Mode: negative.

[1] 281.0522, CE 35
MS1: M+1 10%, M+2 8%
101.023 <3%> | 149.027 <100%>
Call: Best ion formula, uncertain: C10H17O5S2-. Elutes at 115 s.
Peak formulas, by exact mass: 149.027: C5H9O3S-

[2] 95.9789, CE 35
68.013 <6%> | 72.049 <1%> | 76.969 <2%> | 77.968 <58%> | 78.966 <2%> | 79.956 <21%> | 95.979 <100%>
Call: Likely inorganic or metal-containing ion. The spectrum may be mixed. Elutes at 133 s.

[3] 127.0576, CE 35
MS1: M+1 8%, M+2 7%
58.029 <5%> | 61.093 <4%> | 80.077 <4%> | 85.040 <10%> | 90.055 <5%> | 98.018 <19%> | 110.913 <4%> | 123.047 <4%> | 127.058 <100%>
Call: By mass alone: 58.029 C2H4NO-. Elutes at 131 s.

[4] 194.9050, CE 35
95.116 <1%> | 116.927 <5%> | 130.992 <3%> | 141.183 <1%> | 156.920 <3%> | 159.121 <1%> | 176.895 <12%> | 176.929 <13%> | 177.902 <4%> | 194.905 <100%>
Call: Likely inorganic or metal-containing ion. Elutes at 130 s.

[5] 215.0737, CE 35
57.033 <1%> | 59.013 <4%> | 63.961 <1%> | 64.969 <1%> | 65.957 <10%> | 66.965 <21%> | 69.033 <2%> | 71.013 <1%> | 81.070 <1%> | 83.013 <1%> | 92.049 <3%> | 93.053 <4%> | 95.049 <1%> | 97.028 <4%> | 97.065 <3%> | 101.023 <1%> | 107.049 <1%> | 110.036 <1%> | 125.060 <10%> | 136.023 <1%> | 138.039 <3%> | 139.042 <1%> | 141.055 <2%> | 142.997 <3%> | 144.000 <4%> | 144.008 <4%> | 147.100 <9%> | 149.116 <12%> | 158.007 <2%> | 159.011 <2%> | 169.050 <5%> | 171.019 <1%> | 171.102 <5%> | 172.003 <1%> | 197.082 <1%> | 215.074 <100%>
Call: By mass alone: 101.023 C4H5O3-, 83.013 C4H3O2-, 59.013 C2H3O2-. Elutes at 119 s.

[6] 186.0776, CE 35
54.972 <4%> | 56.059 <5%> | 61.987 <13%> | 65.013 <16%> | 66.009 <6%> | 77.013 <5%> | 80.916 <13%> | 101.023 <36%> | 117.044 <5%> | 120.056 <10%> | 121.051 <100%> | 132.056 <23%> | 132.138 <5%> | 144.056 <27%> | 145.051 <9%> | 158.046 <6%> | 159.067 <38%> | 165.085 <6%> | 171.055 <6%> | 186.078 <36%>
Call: Composition C9H8N5-; not identified further. This scan alone may not settle the call. Elutes at 121 s.
Peak formulas, by exact mass: 186.078: C9H8N5- (precursor); 159.067: C8H7N4- (HCN lost); 158.046: C7H4N5- (C2H4 lost); 145.051: C7H5N4- (C2H3N lost); 144.056: C8H6N3- (CH2N2 lost); 132.056: C7H6N3- (C2H2N2 lost); 121.051: C5H5N4- (C4H3N lost); 120.056: C6H6N3- (C3H2N2 lost); 117.044: C7H5N2- (C2H3N3 lost); 77.013: C4HN2-; 65.013: C3HN2-

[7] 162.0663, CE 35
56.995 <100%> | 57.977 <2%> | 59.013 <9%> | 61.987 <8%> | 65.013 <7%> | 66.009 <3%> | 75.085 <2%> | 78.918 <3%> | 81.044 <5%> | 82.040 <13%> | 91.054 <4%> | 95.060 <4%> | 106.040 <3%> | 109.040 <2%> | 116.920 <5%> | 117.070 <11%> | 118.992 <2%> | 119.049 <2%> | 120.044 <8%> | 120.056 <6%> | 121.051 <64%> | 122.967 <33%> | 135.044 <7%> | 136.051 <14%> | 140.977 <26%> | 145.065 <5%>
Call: By mass alone: 117.070 C9H9-. Elutes at 126 s.

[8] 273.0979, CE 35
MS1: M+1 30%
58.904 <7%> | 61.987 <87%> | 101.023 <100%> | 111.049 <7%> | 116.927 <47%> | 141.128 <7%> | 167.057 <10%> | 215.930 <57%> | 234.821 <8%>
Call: Composition C12H17O7-; not identified further. This scan alone may not settle the call. Some main peaks are unassigned, so the spectrum may be mixed. Elutes at 114 s.

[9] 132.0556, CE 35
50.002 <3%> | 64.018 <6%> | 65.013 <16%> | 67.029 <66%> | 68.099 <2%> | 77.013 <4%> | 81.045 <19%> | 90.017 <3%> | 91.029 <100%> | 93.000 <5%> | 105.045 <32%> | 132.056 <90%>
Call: Best ion formula, uncertain: C7H6N3-. The call may need more than this one scan. Elutes at 131 s.
Peak formulas, by exact mass: 132.056: C7H6N3- (precursor); 105.045: C6H5N2- (HCN lost); 91.029: C5H3N2- (C2H3N lost); 77.013: C4HN2- (C3H5N lost); 67.029: C3H3N2- (C4H3N lost); 65.013: C3HN2- (C4H5N lost); 64.018: C4H2N- (C3H4N2 lost)

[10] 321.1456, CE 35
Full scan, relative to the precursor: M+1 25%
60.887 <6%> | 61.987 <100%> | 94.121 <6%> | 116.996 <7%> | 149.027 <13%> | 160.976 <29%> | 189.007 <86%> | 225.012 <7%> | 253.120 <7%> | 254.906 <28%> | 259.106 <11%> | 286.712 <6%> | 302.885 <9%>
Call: Best ion formula, uncertain: C16H21N2O5-. Elutes at 114 s.

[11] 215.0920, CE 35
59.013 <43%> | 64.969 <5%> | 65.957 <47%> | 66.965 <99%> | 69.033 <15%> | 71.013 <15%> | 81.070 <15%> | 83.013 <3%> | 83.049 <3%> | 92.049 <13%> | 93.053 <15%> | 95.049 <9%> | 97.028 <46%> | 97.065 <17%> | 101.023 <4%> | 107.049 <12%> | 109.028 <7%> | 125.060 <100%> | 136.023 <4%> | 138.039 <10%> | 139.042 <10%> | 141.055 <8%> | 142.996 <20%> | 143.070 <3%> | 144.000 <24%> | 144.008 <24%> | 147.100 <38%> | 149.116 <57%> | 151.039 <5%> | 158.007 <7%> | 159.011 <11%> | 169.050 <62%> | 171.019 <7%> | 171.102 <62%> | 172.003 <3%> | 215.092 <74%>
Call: Likely formula C10H16O5 ([M-H]-, ion C10H15O5-). The spectrum may be mixed. Elutes at 125 s.
Peak formulas, by exact mass: 215.092: C10H15O5- (precursor); 171.102: C9H15O3- (CO2 lost); 169.050: C8H9O4- (C2H6O lost); 151.039: C8H7O3- (C2H8O2 lost); 142.996: C5H3O5- (C5H12 lost); 141.055: C7H9O3- (C3H6O2 lost); 125.060: C7H9O2- (C3H6O3 lost); 109.028: C6H5O2-; 107.049: C7H7O-; 101.023: C4H5O3-; 97.065: C6H9O-; 97.028: C5H5O2-; 95.049: C6H7O-; 81.070: C6H9-; 71.013: C3H3O2-; 69.033: C4H5O-; 59.013: C2H3O2-

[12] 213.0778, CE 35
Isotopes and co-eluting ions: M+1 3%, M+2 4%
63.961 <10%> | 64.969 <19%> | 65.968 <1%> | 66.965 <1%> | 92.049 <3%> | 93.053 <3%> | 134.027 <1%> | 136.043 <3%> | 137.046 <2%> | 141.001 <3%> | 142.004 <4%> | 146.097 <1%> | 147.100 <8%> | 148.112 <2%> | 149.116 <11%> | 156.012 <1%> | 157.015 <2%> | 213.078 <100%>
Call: By mass alone: 148.112 C10H14N-, 92.049 C6H6N-. Elutes at 116 s.

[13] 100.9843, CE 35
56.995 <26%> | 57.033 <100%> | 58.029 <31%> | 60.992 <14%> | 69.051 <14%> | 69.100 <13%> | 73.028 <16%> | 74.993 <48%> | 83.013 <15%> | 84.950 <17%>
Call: Not annotated. The spectrum may be mixed. Elutes at 112 s.

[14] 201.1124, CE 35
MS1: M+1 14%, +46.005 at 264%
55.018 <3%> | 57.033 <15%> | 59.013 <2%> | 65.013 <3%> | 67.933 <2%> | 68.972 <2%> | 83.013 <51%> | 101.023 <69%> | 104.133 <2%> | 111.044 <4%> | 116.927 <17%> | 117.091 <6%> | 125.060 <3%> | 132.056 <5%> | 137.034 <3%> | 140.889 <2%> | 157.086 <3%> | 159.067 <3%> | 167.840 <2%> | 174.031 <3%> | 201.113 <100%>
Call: Likely formula C10H18O4 ([M-H]-, ion C10H17O4-). Elutes at 123 s.
Peak formulas, by exact mass: 201.113: C10H17O4- (precursor); 125.060: C7H9O2- (C3H8O2 lost); 117.091: C6H13O2- (C4H4O2 lost); 111.044: C6H7O2- (C4H10O2 lost); 101.023: C4H5O3-; 83.013: C4H3O2-; 57.033: C3H5O-; 55.018: C3H3O-

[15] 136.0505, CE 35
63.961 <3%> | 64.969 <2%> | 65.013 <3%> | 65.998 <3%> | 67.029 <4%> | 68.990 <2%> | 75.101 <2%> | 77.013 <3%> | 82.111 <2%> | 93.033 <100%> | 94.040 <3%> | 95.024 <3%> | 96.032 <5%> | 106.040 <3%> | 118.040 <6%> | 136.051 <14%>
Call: Best ion formula, uncertain: C6H6N3O-. Elutes at 127 s.

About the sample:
Mass spectrometer: Q Exactive
Sample: method: HILIC negative mode DDA; run type: standard; material: standard mix of compounds in water; chromatography: HILIC; SeQuant ZIC- pHILIC (150 x 2.1mm,5um); sample source: Standards
Dataset: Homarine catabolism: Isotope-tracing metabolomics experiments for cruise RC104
